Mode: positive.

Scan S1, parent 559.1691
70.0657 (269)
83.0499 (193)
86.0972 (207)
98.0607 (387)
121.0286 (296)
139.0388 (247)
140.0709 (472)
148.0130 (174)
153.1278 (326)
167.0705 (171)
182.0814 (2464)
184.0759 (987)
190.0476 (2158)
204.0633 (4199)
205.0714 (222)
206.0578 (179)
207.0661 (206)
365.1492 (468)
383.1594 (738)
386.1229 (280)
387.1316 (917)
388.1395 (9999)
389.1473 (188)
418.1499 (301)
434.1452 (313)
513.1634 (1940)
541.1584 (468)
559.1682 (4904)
Candidate ion formulas, none certain: C28H28N2NaO9+ (score 0.49, explains 100%). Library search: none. Elutes at 11.0 min.

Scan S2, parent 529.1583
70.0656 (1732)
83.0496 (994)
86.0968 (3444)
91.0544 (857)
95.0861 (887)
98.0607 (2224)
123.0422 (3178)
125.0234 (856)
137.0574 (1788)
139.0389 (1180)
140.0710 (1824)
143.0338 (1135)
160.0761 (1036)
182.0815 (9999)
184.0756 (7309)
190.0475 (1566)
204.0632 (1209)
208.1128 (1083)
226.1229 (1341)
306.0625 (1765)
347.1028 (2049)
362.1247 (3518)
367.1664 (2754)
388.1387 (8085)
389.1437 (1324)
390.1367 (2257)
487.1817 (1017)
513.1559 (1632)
Fragments with one fitting formula: 140.0710 C7H10NO2+, 125.0234 C6H5O3+, 98.0607 C5H8NO+, 95.0861 C7H11+, 91.0544 C7H7+, 86.0968 C5H12N+, 83.0496 C5H7O+, 70.0656 C4H8N+. Formula: undetermined. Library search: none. Elutes at 11.1 min.

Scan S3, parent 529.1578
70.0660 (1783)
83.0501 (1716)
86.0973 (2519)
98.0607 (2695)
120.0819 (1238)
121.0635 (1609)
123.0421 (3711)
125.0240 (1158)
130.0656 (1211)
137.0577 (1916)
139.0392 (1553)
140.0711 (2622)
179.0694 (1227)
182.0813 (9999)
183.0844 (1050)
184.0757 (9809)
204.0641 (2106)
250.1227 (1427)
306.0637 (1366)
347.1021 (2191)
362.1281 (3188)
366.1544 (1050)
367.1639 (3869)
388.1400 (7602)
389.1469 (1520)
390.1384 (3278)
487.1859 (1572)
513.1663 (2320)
Mass differences fit C2H8NO4P to 388.1400. Fragments with one fitting formula: 140.0711 C7H10NO2+, 139.0392 C7H7O3+, 130.0656 C9H8N+, 125.0240 C6H5O3+, 98.0607 C5H8NO+, 86.0973 C5H12N+, 70.0660 C4H8N+. Candidate ion formulas, none certain: C27H26N2NaO8+ (score 0.12, explains 89%). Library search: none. Elutes at 11.1 min.

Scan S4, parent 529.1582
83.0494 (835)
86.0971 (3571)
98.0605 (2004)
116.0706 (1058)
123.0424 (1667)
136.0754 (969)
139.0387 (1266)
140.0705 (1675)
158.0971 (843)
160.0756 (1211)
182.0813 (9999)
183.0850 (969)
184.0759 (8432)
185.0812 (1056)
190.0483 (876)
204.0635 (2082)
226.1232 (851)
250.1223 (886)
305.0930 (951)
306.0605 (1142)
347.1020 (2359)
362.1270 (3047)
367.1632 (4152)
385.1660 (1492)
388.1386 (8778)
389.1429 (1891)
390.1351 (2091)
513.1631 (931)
Fragments with one fitting formula: 158.0971 C11H12N+, 116.0706 C5H10NO2+, 98.0605 C5H8NO+, 86.0971 C5H12N+, 83.0494 C5H7O+. Formula: undetermined. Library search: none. Elutes at 11.1 min.

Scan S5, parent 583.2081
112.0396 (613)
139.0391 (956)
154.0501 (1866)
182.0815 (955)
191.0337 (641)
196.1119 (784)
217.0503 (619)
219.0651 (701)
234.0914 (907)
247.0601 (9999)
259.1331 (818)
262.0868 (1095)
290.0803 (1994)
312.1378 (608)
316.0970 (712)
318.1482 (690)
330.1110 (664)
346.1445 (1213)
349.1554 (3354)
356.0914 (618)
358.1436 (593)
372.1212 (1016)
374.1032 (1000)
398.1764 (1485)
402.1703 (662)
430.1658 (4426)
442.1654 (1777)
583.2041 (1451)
Fragments with one fitting formula: 154.0501 C7H8NO3+, 139.0391 C7H7O3+, 112.0396 C5H6NO2+. Candidate ion formulas, none certain: C33H31N2O8+ (score 0.11, explains 100%). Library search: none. Elutes at 11.1 min.

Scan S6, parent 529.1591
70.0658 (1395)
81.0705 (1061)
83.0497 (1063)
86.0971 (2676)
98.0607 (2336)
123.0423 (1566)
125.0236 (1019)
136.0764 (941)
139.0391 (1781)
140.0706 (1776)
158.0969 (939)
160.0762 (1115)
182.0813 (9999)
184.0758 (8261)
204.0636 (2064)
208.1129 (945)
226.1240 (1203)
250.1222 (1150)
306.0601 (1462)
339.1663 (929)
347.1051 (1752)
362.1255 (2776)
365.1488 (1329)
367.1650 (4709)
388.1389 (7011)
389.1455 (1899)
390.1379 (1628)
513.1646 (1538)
Fragments with one fitting formula: 158.0969 C11H12N+, 139.0391 C7H7O3+, 136.0764 C8H10NO+, 125.0236 C6H5O3+, 98.0607 C5H8NO+, 86.0971 C5H12N+, 83.0497 C5H7O+, 81.0705 C6H9+, 70.0658 C4H8N+. Formula: undetermined. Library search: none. Elutes at 11.1 min.

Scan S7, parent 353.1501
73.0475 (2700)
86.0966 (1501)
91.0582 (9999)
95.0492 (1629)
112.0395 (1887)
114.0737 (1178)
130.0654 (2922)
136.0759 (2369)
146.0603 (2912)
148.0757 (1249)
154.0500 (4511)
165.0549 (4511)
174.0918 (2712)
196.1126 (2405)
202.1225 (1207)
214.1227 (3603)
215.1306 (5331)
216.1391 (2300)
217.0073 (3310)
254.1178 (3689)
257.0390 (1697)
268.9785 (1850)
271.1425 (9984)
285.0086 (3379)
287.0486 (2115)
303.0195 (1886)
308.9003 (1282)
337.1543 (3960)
Fragments with one fitting formula: 154.0500 C7H8NO3+, 136.0759 C8H10NO+, 130.0654 C9H8N+, 112.0395 C5H6NO2+, 95.0492 C6H7O+, 86.0966 C5H12N+. Formula: undetermined. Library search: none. Elutes at 11.2 min.

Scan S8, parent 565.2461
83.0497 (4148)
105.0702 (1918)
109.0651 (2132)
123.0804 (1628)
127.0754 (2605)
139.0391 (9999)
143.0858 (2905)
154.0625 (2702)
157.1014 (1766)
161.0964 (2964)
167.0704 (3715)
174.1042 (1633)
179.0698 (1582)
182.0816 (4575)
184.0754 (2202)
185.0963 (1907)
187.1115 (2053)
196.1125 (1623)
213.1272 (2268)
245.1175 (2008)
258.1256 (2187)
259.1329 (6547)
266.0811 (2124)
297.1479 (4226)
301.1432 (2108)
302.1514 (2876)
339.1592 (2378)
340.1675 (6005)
Fragments with one fitting formula: 157.1014 C12H13+, 143.0858 C11H11+, 139.0391 C7H7O3+, 109.0651 C7H9O+, 105.0702 C8H9+, 83.0497 C5H7O+. Formula: undetermined. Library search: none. Elutes at 11.2 min.

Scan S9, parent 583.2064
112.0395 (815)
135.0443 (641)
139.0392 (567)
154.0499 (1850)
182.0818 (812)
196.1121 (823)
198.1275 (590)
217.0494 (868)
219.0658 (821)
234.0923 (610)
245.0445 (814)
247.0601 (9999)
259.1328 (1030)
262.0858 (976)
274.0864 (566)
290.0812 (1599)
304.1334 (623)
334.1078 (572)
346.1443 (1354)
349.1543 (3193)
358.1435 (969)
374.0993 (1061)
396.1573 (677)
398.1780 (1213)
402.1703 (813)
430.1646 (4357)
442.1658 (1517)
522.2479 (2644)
Fragments with one fitting formula: 139.0392 C7H7O3+, 112.0395 C5H6NO2+. Formula: undetermined. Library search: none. Elutes at 11.2 min.

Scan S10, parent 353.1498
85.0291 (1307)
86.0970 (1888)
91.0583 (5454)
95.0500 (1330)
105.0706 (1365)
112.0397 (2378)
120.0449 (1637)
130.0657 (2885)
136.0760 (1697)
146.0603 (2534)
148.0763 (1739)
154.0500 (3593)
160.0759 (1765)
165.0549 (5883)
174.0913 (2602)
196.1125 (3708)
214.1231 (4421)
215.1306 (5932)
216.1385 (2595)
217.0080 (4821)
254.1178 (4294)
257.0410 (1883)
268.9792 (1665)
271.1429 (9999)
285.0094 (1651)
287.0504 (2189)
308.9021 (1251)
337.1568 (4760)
Likely formula C20H20N2O4 ([M+H]+, ion C20H21N2O4+). This scan alone may not settle the call. Estimated probability 0.71. Elutes at 11.2 min.
Peak formulas, by exact mass: 85.0291 = C4H5O2+; 86.0970 = C5H12N+; 95.0500 = C6H7O+; 105.0706 = C8H9+; 112.0397 = C5H6NO2+; 120.0449 = C7H6NO+; 130.0657 = C9H8N+; 136.0760 = C8H10NO+; 146.0603 = C9H8NO+; 148.0763 = C9H10NO+; 154.0500 = C7H8NO3+ (C13H13NO lost); 160.0759 = C10H10NO+ (C10H11NO3 lost); 165.0549 = C9H9O3+ (C11H12N2O lost); 174.0913 = C11H12NO+ (C9H9NO3 lost); 196.1125 = C14H14N+ (C6H7NO4 lost); 214.1231 = C14H16NO+ (C6H5NO3 lost); 215.1306 = C14H17NO+•; 216.1385 = C14H18NO+ (C6H3NO3 lost); 254.1178 = C16H16NO2+ (C4H5NO2 lost)

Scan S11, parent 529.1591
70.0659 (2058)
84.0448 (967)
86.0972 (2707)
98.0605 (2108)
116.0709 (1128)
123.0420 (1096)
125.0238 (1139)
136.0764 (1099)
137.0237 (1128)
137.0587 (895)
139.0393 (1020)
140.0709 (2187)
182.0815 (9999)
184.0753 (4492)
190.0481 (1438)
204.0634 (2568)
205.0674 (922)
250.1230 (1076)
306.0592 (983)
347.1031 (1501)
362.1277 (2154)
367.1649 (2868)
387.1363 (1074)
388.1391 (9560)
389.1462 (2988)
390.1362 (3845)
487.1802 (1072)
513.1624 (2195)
Fragments with one fitting formula: 140.0709 C7H10NO2+, 139.0393 C7H7O3+, 136.0764 C8H10NO+, 125.0238 C6H5O3+, 116.0709 C5H10NO2+, 98.0605 C5H8NO+, 86.0972 C5H12N+, 84.0448 C4H6NO+, 70.0659 C4H8N+. Formula: undetermined. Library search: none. Elutes at 11.3 min.

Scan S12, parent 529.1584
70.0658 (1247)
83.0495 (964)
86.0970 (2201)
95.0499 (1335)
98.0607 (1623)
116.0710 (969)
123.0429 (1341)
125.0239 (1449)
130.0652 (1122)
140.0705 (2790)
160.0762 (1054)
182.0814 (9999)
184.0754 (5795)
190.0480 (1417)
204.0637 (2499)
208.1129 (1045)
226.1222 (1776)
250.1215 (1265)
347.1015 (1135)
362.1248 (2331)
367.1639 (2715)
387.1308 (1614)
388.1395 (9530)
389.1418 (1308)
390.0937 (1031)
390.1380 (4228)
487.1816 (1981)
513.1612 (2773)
Mass differences fit C2H8NO4P to 388.1395. Fragments with one fitting formula: 130.0652 C9H8N+, 125.0239 C6H5O3+, 116.0710 C5H10NO2+, 98.0607 C5H8NO+, 95.0499 C6H7O+, 86.0970 C5H12N+, 83.0495 C5H7O+, 70.0658 C4H8N+. Formula: undetermined. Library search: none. Elutes at 11.3 min.

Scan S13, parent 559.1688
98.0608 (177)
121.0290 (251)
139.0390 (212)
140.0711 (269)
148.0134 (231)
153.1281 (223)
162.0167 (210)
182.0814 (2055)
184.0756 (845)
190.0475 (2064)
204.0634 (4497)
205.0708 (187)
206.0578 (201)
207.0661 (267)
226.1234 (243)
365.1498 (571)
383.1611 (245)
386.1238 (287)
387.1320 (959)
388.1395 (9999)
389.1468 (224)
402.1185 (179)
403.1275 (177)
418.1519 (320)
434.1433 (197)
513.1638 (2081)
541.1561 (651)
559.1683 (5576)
Mass differences fit CH2O2 to 513.1638. Candidate ion formulas, none certain: C23H32N2O12P+ (score 0.22, explains 93%). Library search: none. Elutes at 11.4 min.

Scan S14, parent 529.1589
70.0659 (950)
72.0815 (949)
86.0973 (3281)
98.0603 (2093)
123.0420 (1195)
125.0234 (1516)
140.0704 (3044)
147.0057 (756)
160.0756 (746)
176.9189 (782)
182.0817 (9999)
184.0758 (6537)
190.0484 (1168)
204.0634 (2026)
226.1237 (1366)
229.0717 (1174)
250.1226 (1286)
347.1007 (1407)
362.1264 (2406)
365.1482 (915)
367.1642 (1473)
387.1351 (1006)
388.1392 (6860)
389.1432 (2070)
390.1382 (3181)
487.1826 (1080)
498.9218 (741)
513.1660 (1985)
Fragments with one fitting formula: 125.0234 C6H5O3+, 98.0603 C5H8NO+, 86.0973 C5H12N+, 72.0815 C4H10N+, 70.0659 C4H8N+. Formula: undetermined. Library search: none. Elutes at 11.4 min.

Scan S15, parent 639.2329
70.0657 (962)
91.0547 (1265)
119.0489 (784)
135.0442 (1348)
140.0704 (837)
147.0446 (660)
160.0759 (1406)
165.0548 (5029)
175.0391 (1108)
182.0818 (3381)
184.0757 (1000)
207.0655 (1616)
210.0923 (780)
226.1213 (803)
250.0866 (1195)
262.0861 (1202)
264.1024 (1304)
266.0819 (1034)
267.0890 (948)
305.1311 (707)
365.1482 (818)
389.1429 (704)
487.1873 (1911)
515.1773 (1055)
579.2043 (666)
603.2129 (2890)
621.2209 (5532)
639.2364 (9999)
Mass differences fit 2 H2O to 603.2129. Fragments with one fitting formula: 91.0547 C7H7+, 70.0657 C4H8N+. Formula: undetermined. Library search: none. Elutes at 11.5 min.

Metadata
MS platform: Q Exactive
Sample metadata: run type: blank
Title: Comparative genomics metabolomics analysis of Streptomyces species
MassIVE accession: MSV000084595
